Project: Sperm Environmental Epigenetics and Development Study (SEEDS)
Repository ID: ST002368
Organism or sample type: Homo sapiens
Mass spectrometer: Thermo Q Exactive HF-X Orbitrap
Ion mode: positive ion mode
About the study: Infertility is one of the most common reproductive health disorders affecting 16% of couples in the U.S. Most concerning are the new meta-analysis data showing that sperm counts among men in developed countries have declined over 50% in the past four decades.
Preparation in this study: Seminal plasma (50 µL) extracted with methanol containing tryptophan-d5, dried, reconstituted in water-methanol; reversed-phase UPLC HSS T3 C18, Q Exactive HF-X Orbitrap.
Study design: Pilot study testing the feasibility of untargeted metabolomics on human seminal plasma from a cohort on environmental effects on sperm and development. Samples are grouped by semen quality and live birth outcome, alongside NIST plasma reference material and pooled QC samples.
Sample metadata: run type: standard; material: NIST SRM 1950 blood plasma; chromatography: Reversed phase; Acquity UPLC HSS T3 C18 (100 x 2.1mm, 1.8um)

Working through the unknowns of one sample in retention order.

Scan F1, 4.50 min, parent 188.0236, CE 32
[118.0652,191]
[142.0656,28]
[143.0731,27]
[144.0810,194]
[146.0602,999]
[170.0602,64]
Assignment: No confident match or formula. The spectrum may be mixed.

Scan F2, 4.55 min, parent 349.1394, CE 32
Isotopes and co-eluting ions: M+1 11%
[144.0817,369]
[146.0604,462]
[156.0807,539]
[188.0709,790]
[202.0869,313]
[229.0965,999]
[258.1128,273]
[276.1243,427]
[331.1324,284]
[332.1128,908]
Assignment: Neutral losses: NH3 to 332.1128, C8H13NO5 to 146.0604. Low-mass fragments fit 156.0807 C11H10N+.

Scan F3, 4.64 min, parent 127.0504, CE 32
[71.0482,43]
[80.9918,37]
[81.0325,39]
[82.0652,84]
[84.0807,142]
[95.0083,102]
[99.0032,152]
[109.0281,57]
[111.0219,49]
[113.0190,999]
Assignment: Best ion formula, uncertain: C5H7N2O2+. The call may need more than this one scan. Much of the strong signal is not assigned to this ion. The spectrum may be mixed.

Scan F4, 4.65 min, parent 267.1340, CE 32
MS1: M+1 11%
[74.0600,999] (C3H8NO+)
[120.0812,400] (C8H10N+)
[166.0863,934] (C9H12NO2+)
[193.0163,383]
[211.0282,109]
[221.1281,140] (C12H17N2O2+ (CH2O2 lost))
[239.0219,120]
[249.1232,89] (C13H17N2O3+ (H2O lost))
[257.0342,86]
[267.1320,370] (C13H19N2O4+ (precursor))
Assignment: Likely H-Thr-Phe-OH, CC(O)C(N)C(=O)NC(Cc1ccccc1)C(=O)O or a close isomer (C13H18N2O4, [M+H]+). Likely class: Carboxylic acids and derivatives.
Structure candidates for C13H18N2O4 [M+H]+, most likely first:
  H-Thr-Phe-OH, CC(O)C(N)C(=O)NC(Cc1ccccc1)C(=O)O: 0.89
  other: 0.11

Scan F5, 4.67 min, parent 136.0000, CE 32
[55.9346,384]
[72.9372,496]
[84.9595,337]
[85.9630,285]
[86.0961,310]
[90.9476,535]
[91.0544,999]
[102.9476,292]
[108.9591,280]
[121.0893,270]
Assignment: Reads as inorganic or metal-containing ion. The spectrum may be mixed.

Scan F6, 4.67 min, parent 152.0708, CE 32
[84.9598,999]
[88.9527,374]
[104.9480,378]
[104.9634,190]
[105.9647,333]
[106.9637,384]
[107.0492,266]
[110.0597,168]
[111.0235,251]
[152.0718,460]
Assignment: Likely formula C8H9NO2 ([M+H]+, ion C8H10NO2+). Much of the strong signal is not assigned to this ion. The spectrum may be mixed.

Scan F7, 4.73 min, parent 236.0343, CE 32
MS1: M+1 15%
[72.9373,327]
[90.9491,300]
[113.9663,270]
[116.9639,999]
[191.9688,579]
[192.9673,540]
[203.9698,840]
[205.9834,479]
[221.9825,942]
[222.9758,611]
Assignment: Reads as inorganic or metal-containing ion.

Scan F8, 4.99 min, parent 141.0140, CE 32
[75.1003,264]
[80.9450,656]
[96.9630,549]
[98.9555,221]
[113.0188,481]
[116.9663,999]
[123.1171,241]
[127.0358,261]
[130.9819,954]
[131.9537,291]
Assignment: Reads as inorganic or metal-containing ion. The spectrum may be mixed.

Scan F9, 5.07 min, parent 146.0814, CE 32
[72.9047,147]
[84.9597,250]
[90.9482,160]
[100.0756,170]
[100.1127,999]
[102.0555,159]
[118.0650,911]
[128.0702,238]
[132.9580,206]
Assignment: Best ion formula, uncertain: C6H12NO3+. The spectrum may be mixed.

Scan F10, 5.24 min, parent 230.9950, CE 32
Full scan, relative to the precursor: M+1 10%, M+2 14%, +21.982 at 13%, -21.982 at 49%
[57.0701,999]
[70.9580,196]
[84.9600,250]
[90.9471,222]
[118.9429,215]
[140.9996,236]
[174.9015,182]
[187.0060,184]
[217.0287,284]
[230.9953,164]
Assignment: Neutral losses: CO2 to 187.0060.

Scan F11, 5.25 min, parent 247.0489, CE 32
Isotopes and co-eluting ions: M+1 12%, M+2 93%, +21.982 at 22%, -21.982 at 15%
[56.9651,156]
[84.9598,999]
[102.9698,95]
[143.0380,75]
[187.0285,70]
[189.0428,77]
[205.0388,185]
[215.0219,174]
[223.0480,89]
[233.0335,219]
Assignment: Probably not a sample metabolite as such: calcium adduct ion, CaC8H15O6+.

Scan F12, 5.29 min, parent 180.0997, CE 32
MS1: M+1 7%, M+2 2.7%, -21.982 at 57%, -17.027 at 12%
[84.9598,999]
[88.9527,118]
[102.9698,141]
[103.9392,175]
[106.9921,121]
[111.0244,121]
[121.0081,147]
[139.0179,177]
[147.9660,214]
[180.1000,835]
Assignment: Best ion formula, uncertain: C8H15NNaO2+. This ion alone may not settle the call. Much of the strong signal is not assigned to this ion.

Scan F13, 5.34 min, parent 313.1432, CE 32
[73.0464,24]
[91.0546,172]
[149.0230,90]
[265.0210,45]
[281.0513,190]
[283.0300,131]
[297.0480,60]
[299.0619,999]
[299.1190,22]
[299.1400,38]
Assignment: Low-mass fragments fit 149.0230 C8H5O3+, 91.0546 C7H7+. Possible markers: 91.0546 (benzyl or tropylium). The spectrum may be mixed.

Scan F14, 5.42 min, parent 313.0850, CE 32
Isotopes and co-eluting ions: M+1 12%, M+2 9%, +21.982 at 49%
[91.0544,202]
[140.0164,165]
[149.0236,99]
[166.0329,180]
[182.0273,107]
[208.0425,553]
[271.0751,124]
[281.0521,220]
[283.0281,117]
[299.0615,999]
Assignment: Neutral losses: C2H2O to 271.0751. Low-mass fragments fit 91.0544 C7H7+. Possible markers: 91.0544 (benzyl or tropylium).

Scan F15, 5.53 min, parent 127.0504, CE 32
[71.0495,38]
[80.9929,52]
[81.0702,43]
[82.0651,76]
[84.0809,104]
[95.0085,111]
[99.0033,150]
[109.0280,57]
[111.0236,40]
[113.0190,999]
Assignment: Best ion formula, uncertain: C5H7N2O2+. The call may need more than this one scan. Much of the strong signal is not assigned to this ion. The spectrum may be mixed.
